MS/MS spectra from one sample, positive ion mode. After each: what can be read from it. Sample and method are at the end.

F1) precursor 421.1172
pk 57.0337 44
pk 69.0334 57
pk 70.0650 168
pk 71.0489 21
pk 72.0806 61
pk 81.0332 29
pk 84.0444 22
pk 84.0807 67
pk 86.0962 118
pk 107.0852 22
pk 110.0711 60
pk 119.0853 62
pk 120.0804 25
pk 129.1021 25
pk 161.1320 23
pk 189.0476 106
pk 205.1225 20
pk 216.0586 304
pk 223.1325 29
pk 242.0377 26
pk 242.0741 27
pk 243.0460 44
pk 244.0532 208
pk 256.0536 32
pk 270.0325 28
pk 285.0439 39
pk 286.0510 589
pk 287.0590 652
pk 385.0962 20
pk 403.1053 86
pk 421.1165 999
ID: C18H21N4O6S+; most likely C18H20N4O6S as [M+H]+. No structure assigned. Collision energy 27.5.
Fragment ions: 421.1165: precursor; 403.1053: C18H19N4O5S+ (H2O lost); 287.0590: C13H11N4O2S+; 285.0439: C13H9N4O2S+; 270.0325: C13H8N3O2S+; 256.0536: C13H10N3OS+; 244.0532: C12H10N3OS+; 242.0741: C13H12N3S+; 216.0586: C11H10N3S+; 189.0476: C10H9N2S+; 119.0853: C9H11+; 110.0711: C5H8N3+; 86.0962: C5H12N+; 84.0807: C5H10N+; 81.0332: C5H5O+; 72.0806: C4H10N+; 70.0650: C4H8N+; 69.0334: C4H5O+; 57.0337: C3H5O+

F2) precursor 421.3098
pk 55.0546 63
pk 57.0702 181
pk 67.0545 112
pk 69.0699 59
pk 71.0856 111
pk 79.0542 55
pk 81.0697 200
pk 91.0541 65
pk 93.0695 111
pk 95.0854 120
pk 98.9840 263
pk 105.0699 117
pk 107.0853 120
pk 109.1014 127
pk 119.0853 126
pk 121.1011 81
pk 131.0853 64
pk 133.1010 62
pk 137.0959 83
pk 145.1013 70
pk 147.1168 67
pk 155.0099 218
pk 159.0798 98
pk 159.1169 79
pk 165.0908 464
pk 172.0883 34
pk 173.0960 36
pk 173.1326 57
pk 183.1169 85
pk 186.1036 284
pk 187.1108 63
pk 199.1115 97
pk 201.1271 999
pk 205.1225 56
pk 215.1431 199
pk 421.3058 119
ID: Best ion formula, uncertain: C29H41O2+. Collision energy 27.5.
Fragment ions: 421.3058: precursor; 215.1431: C15H19O+; 205.1225: C13H17O2+; 201.1271: C14H17O+; 199.1115: C14H15O+; 187.1108: C13H15O+; 186.1036: C13H14O+•; 183.1169: C14H15+; 173.1326: C13H17+; 165.0908: C10H13O2+; 159.1169: C12H15+; 159.0798: C11H11O+; 147.1168: C11H15+; 145.1013: C11H13+; 137.0959: C9H13O+; 133.1010: C10H13+; 131.0853: C10H11+; 121.1011: C9H13+; 119.0853: C9H11+; 109.1014: C8H13+; 107.0853: C8H11+; 105.0699: C8H9+; 95.0854: C7H11+; 93.0695: C7H9+; 91.0541: C7H7+; 81.0697: C6H9+; 79.0542: C6H7+; 71.0856: C5H11+; 69.0699: C5H9+; 67.0545: C5H7+; 57.0702: C4H9+; 55.0546: C4H7+

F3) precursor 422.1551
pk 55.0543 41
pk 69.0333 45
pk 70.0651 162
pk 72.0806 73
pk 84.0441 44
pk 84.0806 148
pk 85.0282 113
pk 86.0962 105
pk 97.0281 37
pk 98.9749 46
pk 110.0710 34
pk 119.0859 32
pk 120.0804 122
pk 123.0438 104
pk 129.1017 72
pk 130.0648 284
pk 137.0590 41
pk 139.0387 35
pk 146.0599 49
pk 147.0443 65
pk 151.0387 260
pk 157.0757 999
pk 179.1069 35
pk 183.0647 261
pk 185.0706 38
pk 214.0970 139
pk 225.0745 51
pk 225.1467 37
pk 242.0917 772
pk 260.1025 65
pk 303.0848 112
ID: Formula candidates: C19H24N3O8+ (score 0.71, explains 97%). Top candidate: [M+H]+ of C19H23N3O8. If C19H24N3O8+: fragment formulas: 260.1025 C13H14N3O3+, 242.0917 C13H12N3O2+, 225.0745 C11H13O5+, 214.0970 C12H12N3O+, 183.0647 C9H11O4+, 157.0757 C10H9N2+, 151.0387 C8H7O3+, 147.0443 C9H7O2+, 146.0599 C9H8NO+, 137.0590 C8H9O2+, 130.0648 C9H8N+, 129.1017 C6H13N2O+, 123.0438 C7H7O2+, 120.0804 C8H10N+, 86.0962 C5H12N+, 85.0282 C4H5O2+, 84.0806 C5H10N+, 84.0441 C4H6NO+, 72.0806 C4H10N+, 70.0651 C4H8N+, 69.0333 C4H5O+, 55.0543 C4H7+. Mass differences fit C6H12O6 to 242.0917. Collision energy 27.5.

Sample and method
Study organism: Manihot esculenta
Instrument: Q Exactive
Project: Reference metabolome of Manihot esculenta, several tissues, redundant spectra removed
